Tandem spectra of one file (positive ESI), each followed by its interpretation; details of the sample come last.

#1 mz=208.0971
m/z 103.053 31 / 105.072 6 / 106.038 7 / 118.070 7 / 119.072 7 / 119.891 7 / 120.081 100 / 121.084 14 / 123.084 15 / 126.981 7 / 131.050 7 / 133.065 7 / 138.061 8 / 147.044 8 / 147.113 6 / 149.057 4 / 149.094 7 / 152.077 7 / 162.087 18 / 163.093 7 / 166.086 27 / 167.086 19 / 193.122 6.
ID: Tentatively N-acetylphenylalanine, CC(=O)NC(Cc1ccccc1)C(=O)O (C11H13NO3, [M+H]+). Likely class: Carboxylic acids and derivatives. Confidence 0.60. tR 2.7 min.
Fragment ions: 103.053 = C8H7+; 120.081 = C8H10N+; 131.050 = C9H7O+; 133.065 = C9H9O+; 147.044 = C9H7O2+; 149.094 = C10H13O+; 166.086 = C9H12NO2+
Candidates for C11H13NO3 [M+H]+, with the chance of each: 60% N-acetylphenylalanine, CC(=O)NC(Cc1ccccc1)C(=O)O; 40% other

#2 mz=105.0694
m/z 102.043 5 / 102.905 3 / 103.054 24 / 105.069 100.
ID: The ion is C8H9+. tR 0.8 min.

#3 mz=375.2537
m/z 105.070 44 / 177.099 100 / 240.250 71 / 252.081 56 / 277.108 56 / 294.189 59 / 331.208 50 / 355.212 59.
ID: Tentative composition C23H35O4+. A better scan would help confirm this. tR 6.5 min.

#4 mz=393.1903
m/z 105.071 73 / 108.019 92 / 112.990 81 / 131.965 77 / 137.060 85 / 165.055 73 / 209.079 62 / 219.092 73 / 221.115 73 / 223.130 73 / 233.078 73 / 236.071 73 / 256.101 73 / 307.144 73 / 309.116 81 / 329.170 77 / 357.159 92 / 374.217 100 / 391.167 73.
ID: Tentative composition C19H30NaO7+. Another ion of the same compound would help confirm this. Confidence 0.72. tR 3.0 min.
Fragment ions: 105.071 = C8H9+; 137.060 = C8H9O2+; 165.055 = C9H9O3+; 233.078 = C11H14NaO4+; 329.170 = C18H26NaO4+

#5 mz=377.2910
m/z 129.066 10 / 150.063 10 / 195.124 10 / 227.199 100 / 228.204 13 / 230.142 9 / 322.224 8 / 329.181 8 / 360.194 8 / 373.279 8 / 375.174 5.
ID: Tentatively 2-[2-[2-(2-hydroxyethoxy)ethoxy]ethoxy]ethyl dodecanoate, CCCCCCCCCCCC(=O)OCCOCCOCCOCCO or a related isomer (C20H40O6, [M+H]+). Confidence 0.65. tR 6.3 min.
Fragment ions: 195.124 = C8H19O5+; 227.199 = C14H27O2+
Candidates for C20H40O6 [M+H]+, with the chance of each: 65% 2-[2-[2-(2-hydroxyethoxy)ethoxy]ethoxy]ethyl dodecanoate, CCCCCCCCCCCC(=O)OCCOCCOCCOCCO; 35% other

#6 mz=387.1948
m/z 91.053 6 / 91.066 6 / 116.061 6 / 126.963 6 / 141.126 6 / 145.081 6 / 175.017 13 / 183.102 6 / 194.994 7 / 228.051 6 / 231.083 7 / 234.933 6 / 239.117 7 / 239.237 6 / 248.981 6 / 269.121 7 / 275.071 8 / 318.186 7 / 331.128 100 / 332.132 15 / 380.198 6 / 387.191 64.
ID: Tentative composition C21H27N2O5+. Confidence 0.53. tR 5.1 min.
Fragment ions: 91.053 = C7H7+; 141.126 = C9H17O+; 183.102 = C10H15O3+; 239.117 = C15H15N2O+; 331.128 = C17H19N2O5+; 387.191 = precursor

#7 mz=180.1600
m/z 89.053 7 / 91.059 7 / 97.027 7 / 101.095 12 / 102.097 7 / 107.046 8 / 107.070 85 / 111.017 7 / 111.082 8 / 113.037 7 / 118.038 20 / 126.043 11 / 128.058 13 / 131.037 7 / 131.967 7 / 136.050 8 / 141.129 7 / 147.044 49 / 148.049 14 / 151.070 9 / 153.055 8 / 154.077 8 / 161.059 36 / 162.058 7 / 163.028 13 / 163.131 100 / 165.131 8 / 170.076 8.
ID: Tentative composition C8H22NO3+. Confidence 0.86. tR 3.0 min.
Fragment ions: 101.095 = C6H13O+; 107.070 = C4H11O3+; 163.131 = C8H19O3+

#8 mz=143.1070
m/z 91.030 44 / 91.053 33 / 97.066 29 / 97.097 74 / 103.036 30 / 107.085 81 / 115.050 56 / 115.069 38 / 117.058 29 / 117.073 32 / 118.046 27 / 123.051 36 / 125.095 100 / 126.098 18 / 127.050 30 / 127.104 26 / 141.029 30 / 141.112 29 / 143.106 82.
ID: The ion is C8H15O2+. Some main peaks are unassigned, so the spectrum may be mixed. tR 1.5 min.

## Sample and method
Organism: Homo sapiens
Acquired on: maXis
Sample metadata: material: skin swab
Title: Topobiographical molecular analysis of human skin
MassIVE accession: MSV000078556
